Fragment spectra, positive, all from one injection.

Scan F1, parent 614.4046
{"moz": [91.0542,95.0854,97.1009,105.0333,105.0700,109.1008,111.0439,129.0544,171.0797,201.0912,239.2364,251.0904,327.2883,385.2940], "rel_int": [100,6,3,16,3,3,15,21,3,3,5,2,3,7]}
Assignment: C36H56NO7+; most likely C36H52O7 as [M+NH4]+. No structure assigned. Confidence 0.87. Elutes at 1609 s.
Assigned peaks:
- 91.0542: C7H7+
- 95.0854: C7H11+
- 105.0333: C7H5O+
- 111.0439: C6H7O2+
- 129.0544: C6H9O3+
- 239.2364: C16H31O+
- 385.2940: C22H41O5+

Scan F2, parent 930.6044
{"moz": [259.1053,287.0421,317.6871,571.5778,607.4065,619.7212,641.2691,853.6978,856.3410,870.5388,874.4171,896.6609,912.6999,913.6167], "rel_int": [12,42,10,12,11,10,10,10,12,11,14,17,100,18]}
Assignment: Tentative composition C49H89NO13P+. This scan alone may not settle the call. Some main peaks are unassigned, so the spectrum may be mixed. Elutes at 1631 s.

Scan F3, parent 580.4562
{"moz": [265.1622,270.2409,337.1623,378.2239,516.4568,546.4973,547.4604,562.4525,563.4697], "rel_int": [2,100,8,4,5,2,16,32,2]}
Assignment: Tentative composition C34H62NO6+. This scan alone may not settle the call. Elutes at 1626 s.

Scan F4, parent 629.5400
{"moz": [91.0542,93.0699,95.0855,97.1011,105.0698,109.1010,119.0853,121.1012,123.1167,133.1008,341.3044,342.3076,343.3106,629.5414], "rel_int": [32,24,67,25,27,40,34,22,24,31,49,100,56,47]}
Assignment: Tentative composition C41H71O4+. The selected precursor is its M+2 isotope peak. Confidence 0.60. Elutes at 1590 s.

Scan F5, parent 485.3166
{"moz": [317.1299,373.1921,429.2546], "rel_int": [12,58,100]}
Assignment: Tentative composition C30H46O3P+. Confidence 0.64. Elutes at 1637 s.
Assigned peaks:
- 317.1299: C18H22O3P+ loss of C12H24
- 373.1921: C22H30O3P+ loss of C8H16
- 429.2546: C26H38O3P+ loss of C4H8

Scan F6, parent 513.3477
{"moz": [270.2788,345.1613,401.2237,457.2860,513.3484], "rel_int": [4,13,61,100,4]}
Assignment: Tentative composition C32H50O3P+. Confidence 0.72. Elutes at 1604 s.
Structure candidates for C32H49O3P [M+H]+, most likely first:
- CC(C)COp1oc2c(C(C)(C)C)cc(C(C)(C)C)cc2c2cc(C(C)(C)C)cc(C(C)(C)C)c2o1 (0.12)
- CCCCOp1oc2c(C(C)(C)C)cc(C(C)(C)C)cc2c2cc(C(C)(C)C)cc(C(C)(C)C)c2o1 (in silico) (0.08)
- CC(C)COp1oc2c(CC(C)C)cc(CC(C)C)cc2c2cc(CC(C)C)cc(CC(C)C)c2o1 (0.04)
- other (0.76)
Assigned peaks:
- 345.1613: C20H26O3P+ loss of C12H24
- 401.2237: C24H34O3P+ loss of C8H16
- 457.2860: C28H42O3P+ loss of C4H8
- 513.3484: C32H50O3P+ (precursor)

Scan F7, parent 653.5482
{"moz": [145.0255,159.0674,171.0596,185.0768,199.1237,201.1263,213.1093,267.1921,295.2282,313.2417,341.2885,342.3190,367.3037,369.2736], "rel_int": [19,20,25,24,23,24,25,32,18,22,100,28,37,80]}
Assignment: The ion is C43H73O4+. This scan alone may not settle the call. Some main peaks are unassigned, so the spectrum may be mixed. Elutes at 1630 s.

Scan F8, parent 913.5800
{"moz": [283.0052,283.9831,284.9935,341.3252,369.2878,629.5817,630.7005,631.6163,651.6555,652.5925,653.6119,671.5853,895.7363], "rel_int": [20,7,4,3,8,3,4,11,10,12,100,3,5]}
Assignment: C47H87NaO13P+; most likely C47H87O13P as [M+Na]+. No structure assigned. This scan alone may not settle the call. Confidence 0.76. Elutes at 1655 s.

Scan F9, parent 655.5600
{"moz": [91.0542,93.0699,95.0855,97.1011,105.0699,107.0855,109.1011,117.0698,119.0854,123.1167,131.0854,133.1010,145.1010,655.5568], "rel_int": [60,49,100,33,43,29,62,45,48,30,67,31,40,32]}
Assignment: Formula candidates: C38H75N2O6+ (96% of fragment height). Under C38H75N2O6+: fragment formulas: 145.1010 C11H13+, 133.1010 C10H13+, 131.0854 C10H11+, 123.1167 C9H15+, 119.0854 C9H11+, 117.0698 C9H9+, 109.1011 C8H13+, 107.0855 C8H11+, 105.0699 C8H9+, 97.1011 C7H13+, 95.0855 C7H11+, 93.0699 C7H9+, 91.0542 C7H7+. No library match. Elutes at 1600 s.

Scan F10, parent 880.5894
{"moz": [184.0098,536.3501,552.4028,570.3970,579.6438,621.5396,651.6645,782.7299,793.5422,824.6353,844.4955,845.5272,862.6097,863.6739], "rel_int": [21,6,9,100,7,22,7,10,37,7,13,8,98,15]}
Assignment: Tentative composition C45H87NO13P+. Elutes at 1625 s.

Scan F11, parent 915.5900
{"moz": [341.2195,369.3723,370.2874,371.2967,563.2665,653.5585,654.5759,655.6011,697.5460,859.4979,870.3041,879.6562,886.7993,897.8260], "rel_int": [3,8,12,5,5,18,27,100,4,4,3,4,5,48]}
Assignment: Tentatively the lipid PI 40:4 (C49H87O13P, [M+H]+). This scan alone may not settle the call. Confidence 0.63. Elutes at 1621 s.
Assigned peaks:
- 369.3723: C24H49O2+
- 370.2874: C25H38O2+•
- 655.6011: C44H79O3+

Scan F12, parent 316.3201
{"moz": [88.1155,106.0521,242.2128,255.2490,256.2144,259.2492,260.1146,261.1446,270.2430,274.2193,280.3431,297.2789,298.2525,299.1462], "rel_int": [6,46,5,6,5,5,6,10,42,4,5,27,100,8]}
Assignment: Tentative composition C19H42NO2+. Elutes at 1637 s.

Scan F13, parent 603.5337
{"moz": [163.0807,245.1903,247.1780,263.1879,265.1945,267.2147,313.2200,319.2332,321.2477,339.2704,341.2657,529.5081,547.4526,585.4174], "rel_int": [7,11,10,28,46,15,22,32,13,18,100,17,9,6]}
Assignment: Tentative composition C39H71O4+. This scan alone may not settle the call. Elutes at 1625 s.

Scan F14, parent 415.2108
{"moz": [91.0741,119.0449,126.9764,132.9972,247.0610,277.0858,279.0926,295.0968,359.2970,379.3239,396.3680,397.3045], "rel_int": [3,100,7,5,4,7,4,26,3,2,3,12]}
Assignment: The ion is C24H31O6+. This scan alone may not settle the call. Some main peaks are unassigned, so the spectrum may be mixed. Elutes at 1643 s.

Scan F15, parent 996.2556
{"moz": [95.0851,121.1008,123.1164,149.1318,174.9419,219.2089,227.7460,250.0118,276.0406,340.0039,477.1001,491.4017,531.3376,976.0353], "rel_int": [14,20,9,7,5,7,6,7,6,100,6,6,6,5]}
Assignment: Small ions: 149.1318 C11H17+, 123.1164 C9H15+, 121.1008 C9H13+, 95.0851 C7H11+. No formula scored well. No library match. Elutes at 1591 s.

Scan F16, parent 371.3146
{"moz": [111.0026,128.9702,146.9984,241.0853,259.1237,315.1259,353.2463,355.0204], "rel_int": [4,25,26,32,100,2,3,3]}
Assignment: The ion is C22H43O4+. This scan alone may not settle the call. Some main peaks are unassigned, so the spectrum may be mixed. Elutes at 1580 s.

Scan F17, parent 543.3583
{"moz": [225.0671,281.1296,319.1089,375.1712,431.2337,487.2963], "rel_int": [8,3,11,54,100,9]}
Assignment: C33H52O4P+; most likely C33H51O4P as [M+H]+. No structure assigned. Confidence 0.88. Elutes at 1659 s.
Assigned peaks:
- 225.0671: C11H14O3P+
- 319.1089: C17H20O4P+
- 375.1712: C21H28O4P+ loss of C12H24
- 431.2337: C25H36O4P+ loss of C8H16
- 487.2963: C29H44O4P+ loss of C4H8

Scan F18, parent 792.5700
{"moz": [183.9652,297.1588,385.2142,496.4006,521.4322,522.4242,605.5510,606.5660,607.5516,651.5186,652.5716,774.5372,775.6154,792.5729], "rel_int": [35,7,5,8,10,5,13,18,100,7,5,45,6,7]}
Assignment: Likely the lipid PS 36:0 (C42H82NO10P, [M+H]+). This scan alone may not settle the call. Confidence 0.74. Elutes at 1611 s.
Assigned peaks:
- 496.4006: C29H54NO5+
- 521.4322: C29H62O5P+
- 605.5510: C39H73O4+ loss of C3H10NO6P
- 651.5186: C39H71O7+ loss of C3H12NO3P
- 774.5372: C42H79O10P+•
- 792.5729: C42H83NO10P+ (precursor)

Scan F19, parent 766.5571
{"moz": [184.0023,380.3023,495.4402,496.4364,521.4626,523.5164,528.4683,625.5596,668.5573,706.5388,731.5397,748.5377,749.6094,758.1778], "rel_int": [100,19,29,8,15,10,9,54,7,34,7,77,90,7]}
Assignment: Tentative composition C40H81NO10P+. This scan alone may not settle the call. Elutes at 1591 s.

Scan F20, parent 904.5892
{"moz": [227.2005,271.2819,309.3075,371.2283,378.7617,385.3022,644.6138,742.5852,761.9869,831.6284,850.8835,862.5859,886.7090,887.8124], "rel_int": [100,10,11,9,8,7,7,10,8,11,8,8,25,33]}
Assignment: Tentative composition C47H87NO13P+. Confidence 0.55. Elutes at 1608 s.
Assigned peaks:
- 227.2005: C14H27O2+
- 371.2283: C16H35O9+
- 644.6138: C46H78N+

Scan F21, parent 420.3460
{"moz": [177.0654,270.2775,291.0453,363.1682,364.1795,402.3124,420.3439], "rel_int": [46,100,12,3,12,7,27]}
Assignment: Tentative composition C26H46NO3+. Elutes at 1638 s.

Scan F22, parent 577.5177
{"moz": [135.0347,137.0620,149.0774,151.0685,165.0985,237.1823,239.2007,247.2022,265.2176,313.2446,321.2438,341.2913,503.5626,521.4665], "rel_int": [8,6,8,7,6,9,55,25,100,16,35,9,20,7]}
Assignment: Tentative composition C37H69O4+. Elutes at 1613 s.

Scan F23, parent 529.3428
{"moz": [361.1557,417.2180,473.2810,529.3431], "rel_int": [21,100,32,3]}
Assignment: Tentative composition C32H50O4P+. Confidence 0.52. Elutes at 1579 s.
Assigned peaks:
- 361.1557: C20H26O4P+ loss of C12H24
- 417.2180: C24H34O4P+ loss of C8H16
- 473.2810: C28H42O4P+ loss of C4H8
- 529.3431: C32H50O4P+ (precursor)

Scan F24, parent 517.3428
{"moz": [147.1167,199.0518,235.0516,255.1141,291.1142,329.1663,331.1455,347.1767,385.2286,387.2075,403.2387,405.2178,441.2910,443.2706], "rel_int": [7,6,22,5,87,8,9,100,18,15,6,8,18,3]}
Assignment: Tentative composition C31H50O4P+. Confidence 0.55. Elutes at 1620 s.
Assigned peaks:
- 147.1167: C11H15+
- 199.0518: C9H12O3P+
- 235.0516: C12H12O3P+
- 255.1141: C13H20O3P+
- 291.1142: C16H20O3P+
- 331.1455: C19H24O3P+ loss of C12H26O
- 347.1767: C20H28O3P+ loss of C11H22O
- 387.2075: C23H32O3P+ loss of C8H18O
- 403.2387: C24H36O3P+ loss of C7H14O
- 405.2178: C23H34O4P+ loss of C8H16

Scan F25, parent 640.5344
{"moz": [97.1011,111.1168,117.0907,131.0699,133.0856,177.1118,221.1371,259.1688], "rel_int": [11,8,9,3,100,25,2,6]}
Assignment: Tentatively CCCCCCCCCCCCCCCCCCOCCOCCOCCOCCOCCOCCOCCOCCO or a related isomer (C34H70O9, [M+NH4]+). Likely class: Organooxygen compounds. Confidence 0.66. Elutes at 1615 s.
Structure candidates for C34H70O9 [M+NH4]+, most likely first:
- CCCCCCCCCCCCCCCCCCOCCOCCOCCOCCOCCOCCOCCOCCO (0.66)
- other (0.34)
Assigned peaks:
- 97.1011: C7H13+
- 111.1168: C8H15+
- 117.0907: C6H13O2+
- 259.1688: C17H23O2+

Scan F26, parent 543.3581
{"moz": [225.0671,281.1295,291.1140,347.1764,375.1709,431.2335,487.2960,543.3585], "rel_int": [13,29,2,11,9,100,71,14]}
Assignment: C33H52O4P+; most likely C33H51O4P as [M+H]+. No structure assigned. Confidence 0.89. Elutes at 1582 s.
Assigned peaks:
- 225.0671: C11H14O3P+
- 281.1295: C15H22O3P+
- 347.1764: C20H28O3P+ loss of C13H24O
- 375.1709: C21H28O4P+ loss of C12H24
- 431.2335: C25H36O4P+ loss of C8H16
- 487.2960: C29H44O4P+ loss of C4H8
- 543.3585: C33H52O4P+ (precursor)

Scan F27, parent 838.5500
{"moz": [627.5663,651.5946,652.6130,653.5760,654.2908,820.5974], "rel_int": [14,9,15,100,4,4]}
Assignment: Tentative composition C46H79NO10P+. The selected precursor is its M+2 isotope peak. Confidence 0.70. Elutes at 1619 s.

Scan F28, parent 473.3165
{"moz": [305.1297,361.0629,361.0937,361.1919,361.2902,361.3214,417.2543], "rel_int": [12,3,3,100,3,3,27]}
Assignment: Tentative composition C29H46O3P+. Confidence 0.72. Elutes at 1653 s.
Structure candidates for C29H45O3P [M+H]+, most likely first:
- CC(C)(C)c1ccc(OP(C)(=O)Oc2ccc(C(C)(C)C)cc2C(C)(C)C)c(C(C)(C)C)c1 (0.30)
- bis(2,4-ditert-butylphenyl) methyl phosphite, COP(Oc1ccc(C(C)(C)C)cc1C(C)(C)C)Oc1ccc(C(C)(C)C)cc1C(C)(C)C (0.11)
- Cc1cc(C(C)(C)C)c(OP(O)Oc2ccc(C(C)(C)C)cc2C(C)(C)C)c(C(C)(C)C)c1 (0.04)
- Cc1cc(C(C)(C)C)cc(C(C)(C)C)c1OP(O)Oc1ccc(C(C)(C)C)cc1C(C)(C)C (0.03)
- other (0.52)
Assigned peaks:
- 305.1297: C17H22O3P+ loss of C12H24
- 361.1919: C21H30O3P+ loss of C8H16
- 417.2543: C25H38O3P+ loss of C4H8

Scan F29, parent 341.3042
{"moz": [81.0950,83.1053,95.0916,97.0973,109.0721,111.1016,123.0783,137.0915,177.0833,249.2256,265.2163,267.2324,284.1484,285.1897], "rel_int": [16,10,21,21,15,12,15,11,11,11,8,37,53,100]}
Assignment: Tentative composition C21H41O3+. This scan alone may not settle the call. Some main peaks are unassigned, so the spectrum may be mixed. Elutes at 1588 s.

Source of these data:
Source: Homo sapiens
Acquired on: LTQ Orbitrap Velos
Preparation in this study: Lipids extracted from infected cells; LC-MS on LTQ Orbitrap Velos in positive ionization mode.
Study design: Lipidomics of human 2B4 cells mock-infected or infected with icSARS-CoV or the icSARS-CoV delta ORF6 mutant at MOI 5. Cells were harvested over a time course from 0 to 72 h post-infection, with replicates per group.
Sample: strain: 2B4; method: lipidomics, positive ionization, LTQ Orbitrap Velos; dose: MOI 5; treatment: mock infection; material: cells; time: 0 h post-infection
Project: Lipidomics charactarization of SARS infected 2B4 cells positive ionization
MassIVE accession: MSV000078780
